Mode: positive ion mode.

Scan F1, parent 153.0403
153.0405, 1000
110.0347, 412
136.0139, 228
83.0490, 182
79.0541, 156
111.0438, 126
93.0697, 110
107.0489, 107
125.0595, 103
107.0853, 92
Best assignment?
Tentatively Oxypurinol, O=c1nc2[nH][nH]cc-2c(=O)[nH]1 (C5H4N4O2, [M+H]+). Observed at 3 s.

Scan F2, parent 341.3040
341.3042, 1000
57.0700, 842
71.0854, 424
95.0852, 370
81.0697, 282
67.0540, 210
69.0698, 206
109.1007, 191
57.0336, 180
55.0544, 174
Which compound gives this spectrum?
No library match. Formula: undetermined. Low-mass fragments fit 109.1007 C8H13+, 95.0852 C7H11+, 81.0697 C6H9+, 71.0854 C5H11+, 69.0698 C5H9+, 67.0540 C5H7+, 57.0700 C4H9+, 57.0336 C3H5O+, 55.0544 C4H7+. Observed at 10 s.

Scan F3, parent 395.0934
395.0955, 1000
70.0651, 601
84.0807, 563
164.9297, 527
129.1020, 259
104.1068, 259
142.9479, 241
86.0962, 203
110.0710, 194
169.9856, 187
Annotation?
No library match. Formula: undetermined. Low-mass fragments fit 129.1020 C6H13N2O+, 110.0710 C5H8N3+, 104.1068 C5H14NO+, 86.0962 C5H12N+, 84.0807 C5H10N+, 70.0651 C4H8N+. Often a marker: 110.0710 (histidine immonium), 104.1068 (choline), 86.0962 (leucine or isoleucine immonium); isomers are possible. Observed at 22 s.

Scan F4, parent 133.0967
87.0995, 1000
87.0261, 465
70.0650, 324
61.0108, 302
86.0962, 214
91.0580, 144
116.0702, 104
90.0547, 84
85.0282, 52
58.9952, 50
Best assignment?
The ion is C5H13N2O2+. Possibly formed in the source. Some main peaks are unassigned, so the spectrum may be mixed. Observed at 23 s.

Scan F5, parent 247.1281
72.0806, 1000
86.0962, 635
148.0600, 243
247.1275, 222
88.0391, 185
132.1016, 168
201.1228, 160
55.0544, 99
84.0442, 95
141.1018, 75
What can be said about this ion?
Likely Val-Glu, CC(C)C(N)C(=O)NC(CCC(=O)O)C(=O)O or a close isomer (C10H18N2O5, [M+H]+). Class: Carboxylic acids and derivatives. Observed at 23 s.
Peak formulas, by exact mass: 55.0544 C4H7+; 72.0806 C4H10N+; 84.0442 C4H6NO+; 86.0962 C5H12N+; 88.0391 C3H6NO2+; 132.1016 C6H14NO2+; 141.1018 C7H13N2O+; 148.0600 C5H10NO4+ (C5H9NO lost); 201.1228 C9H17N2O3+ (CH2O2 lost); 247.1275 precursor
Structure candidates for C10H18N2O5 [M+H]+, most likely first: Val-Glu, CC(C)C(N)C(=O)NC(CCC(=O)O)C(=O)O, p=0.70; not listed, p=0.30

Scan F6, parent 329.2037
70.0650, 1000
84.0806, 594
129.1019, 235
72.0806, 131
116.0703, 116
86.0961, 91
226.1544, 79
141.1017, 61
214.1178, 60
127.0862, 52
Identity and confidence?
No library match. Candidate ion formulas, none certain: C20H29N2S+ 0.11. Low-mass fragments fit 129.1019 C6H13N2O+, 127.0862 C6H11N2O+, 116.0703 C5H10NO2+, 86.0961 C5H12N+, 84.0806 C5H10N+, 72.0806 C4H10N+, 70.0650 C4H8N+. Often a marker: 84.0806 (lysine or pipecolate immonium), 70.0650 (proline immonium); isomers are possible. Observed at 32 s.

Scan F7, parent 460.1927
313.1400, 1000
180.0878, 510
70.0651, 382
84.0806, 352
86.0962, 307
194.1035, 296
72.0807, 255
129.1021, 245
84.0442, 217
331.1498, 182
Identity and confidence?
Likely 5-methyltetrahydrofolic acid, CN1c2c(nc(N)[nH]c2=O)NCC1CNc1ccc(C(=O)NC(CCC(=O)O)C(=O)O)cc1 (C20H25N7O6, [M+H]+). Observed at 51 s.
Peak formulas, by exact mass: 70.0651 C4H8N+; 72.0807 C4H10N+; 84.0442 C4H6NO+; 84.0806 C5H10N+; 86.0962 C5H12N+; 129.1021 C6H13N2O+; 180.0878 C7H10N5O+; 194.1035 C8H12N5O+; 313.1400 C15H17N6O2+; 331.1498 C15H19N6O3+
Structure candidates for C20H25N7O6 [M+H]+, most likely first: 5-methyltetrahydrofolic acid, CN1c2c(nc(N)[nH]c2=O)NCC1CNc1ccc(C(=O)NC(CCC(=O)O)C(=O)O)cc1, p=0.73; Nc1nc2c(c(=O)[nH]1)NC(CCNc1ccc(C(=O)NC(CCC(=O)O)C(=O)O)cc1)CN2, p=0.06; NC1NC(=O)C2=C(NCC3CN(c4ccc(C(=O)NC(CCC(=O)O)C(=O)O)cc4)CN23)N1, p=0.06; Cn1c(N)nc(=O)c2c1NCC(CNc1ccc(C(=O)NC(CCC(=O)O)C(=O)O)cc1)N2, p=0.04; not listed, p=0.11

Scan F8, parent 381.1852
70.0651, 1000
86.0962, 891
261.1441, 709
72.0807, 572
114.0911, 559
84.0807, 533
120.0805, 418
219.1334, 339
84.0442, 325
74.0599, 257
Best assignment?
Ion formula probably C15H29N2O9+. The call may need more than this one scan. Observed at 54 s.
Peak formulas, by exact mass: 70.0651 C4H8N+; 72.0807 C4H10N+; 74.0599 C3H8NO+; 84.0442 C4H6NO+; 84.0807 C5H10N+; 86.0962 C5H12N+; 114.0911 C6H12NO+; 120.0805 C8H10N+; 219.1334 C9H19N2O4+; 261.1441 C11H21N2O5+

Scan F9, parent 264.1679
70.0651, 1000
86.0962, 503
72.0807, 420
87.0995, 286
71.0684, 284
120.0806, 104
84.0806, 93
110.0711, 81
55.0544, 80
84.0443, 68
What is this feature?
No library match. Formula: undetermined. Low-mass fragments fit 110.0711 C5H8N3+, 86.0962 C5H12N+, 84.0806 C5H10N+, 84.0443 C4H6NO+, 72.0807 C4H10N+, 70.0651 C4H8N+, 55.0544 C4H7+. Often a marker: 86.0962 (leucine or isoleucine immonium), 70.0651 (proline immonium); isomers are possible. Observed at 77 s.

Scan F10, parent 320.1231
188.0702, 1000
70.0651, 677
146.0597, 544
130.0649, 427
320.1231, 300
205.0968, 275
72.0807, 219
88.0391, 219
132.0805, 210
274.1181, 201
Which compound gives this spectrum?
Likely aspartyltryptophan, NC(CC(=O)O)C(=O)NC(Cc1c[nH]c2ccccc12)C(=O)O or a close isomer (C15H17N3O5, [M+H]+). Class: Carboxylic acids and derivatives. Observed at 84 s.
Peak formulas, by exact mass: 70.0651 C4H8N+; 72.0807 C4H10N+; 88.0391 C3H6NO2+; 130.0649 C9H8N+; 132.0805 C9H10N+; 146.0597 C9H8NO+; 188.0702 C11H10NO2+; 205.0968 C11H13N2O2+; 274.1181 C14H16N3O3+ (CH2O2 lost); 320.1231 precursor
Structure candidates for C15H17N3O5 [M+H]+, most likely first: aspartyltryptophan, NC(CC(=O)O)C(=O)NC(Cc1c[nH]c2ccccc12)C(=O)O, p=0.70; NC(CC(=O)NC(Cc1c[nH]c2ccccc12)C(=O)O)C(=O)O, p=0.03; not listed, p=0.27

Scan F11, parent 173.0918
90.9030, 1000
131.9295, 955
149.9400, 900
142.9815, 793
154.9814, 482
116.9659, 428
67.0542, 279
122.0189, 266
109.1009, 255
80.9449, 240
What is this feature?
Ion formula probably C7H13N2O3+. The call may need more than this one scan. Some main peaks are unassigned, so the spectrum may be mixed. Observed at 96 s.

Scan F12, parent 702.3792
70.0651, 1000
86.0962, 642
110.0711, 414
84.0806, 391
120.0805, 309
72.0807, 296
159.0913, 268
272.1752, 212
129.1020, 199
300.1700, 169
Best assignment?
Ion C34H52N7O9+, likely [M+H]+ of C34H51N7O9; structure open. This scan alone may not settle the call. Observed at 148 s.
Peak formulas, by exact mass: 70.0651 C4H8N+; 72.0807 C4H10N+; 84.0806 C5H10N+; 86.0962 C5H12N+; 110.0711 C5H8N3+; 120.0805 C8H10N+; 129.1020 C6H13N2O+; 159.0913 C10H11N2+; 272.1752 C16H22N3O+; 300.1700 C17H22N3O2+

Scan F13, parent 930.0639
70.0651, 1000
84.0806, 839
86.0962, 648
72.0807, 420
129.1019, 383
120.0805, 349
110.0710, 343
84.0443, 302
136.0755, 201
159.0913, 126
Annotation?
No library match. Formula: undetermined. Low-mass fragments fit 159.0913 C10H11N2+, 136.0755 C8H10NO+, 129.1019 C6H13N2O+, 120.0805 C8H10N+, 110.0710 C5H8N3+, 86.0962 C5H12N+, 84.0806 C5H10N+, 84.0443 C4H6NO+, 72.0807 C4H10N+, 70.0651 C4H8N+. Often a marker: 136.0755 (tyrosine immonium), 120.0805 (phenylalanine immonium), 110.0710 (histidine immonium); isomers are possible. Observed at 148 s.

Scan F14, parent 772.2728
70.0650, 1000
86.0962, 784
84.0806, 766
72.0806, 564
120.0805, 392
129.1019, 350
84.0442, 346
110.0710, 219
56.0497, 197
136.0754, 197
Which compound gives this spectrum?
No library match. Formula: undetermined. Low-mass fragments fit 136.0754 C8H10NO+, 129.1019 C6H13N2O+, 120.0805 C8H10N+, 110.0710 C5H8N3+, 86.0962 C5H12N+, 84.0806 C5H10N+, 84.0442 C4H6NO+, 72.0806 C4H10N+, 70.0650 C4H8N+, 56.0497 C3H6N+. Often a marker: 136.0754 (tyrosine immonium), 120.0805 (phenylalanine immonium), 110.0710 (histidine immonium); isomers are possible. Observed at 149 s.

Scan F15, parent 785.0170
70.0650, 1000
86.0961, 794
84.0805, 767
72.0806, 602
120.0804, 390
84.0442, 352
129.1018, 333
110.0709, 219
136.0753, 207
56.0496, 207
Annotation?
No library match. Formula: undetermined. Low-mass fragments fit 136.0753 C8H10NO+, 129.1018 C6H13N2O+, 120.0804 C8H10N+, 110.0709 C5H8N3+, 86.0961 C5H12N+, 84.0805 C5H10N+, 84.0442 C4H6NO+, 72.0806 C4H10N+, 70.0650 C4H8N+, 56.0496 C3H6N+. Often a marker: 136.0753 (tyrosine immonium), 120.0804 (phenylalanine immonium), 110.0709 (histidine immonium); isomers are possible. Observed at 149 s.

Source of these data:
Sample origin: Mus musculus
Mass spectrometer: Q Exactive
Preparation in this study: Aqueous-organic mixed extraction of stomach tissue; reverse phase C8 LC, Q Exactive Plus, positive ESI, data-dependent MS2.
Run details: material: stomach tissue; health: Chagas disease (infected); time: 12 days; stomach position: left; method: C8 reverse phase, positive ESI, Q Exactive Plus, ddMS2
Dataset: Mice GIMap Stomach Positive
Accession: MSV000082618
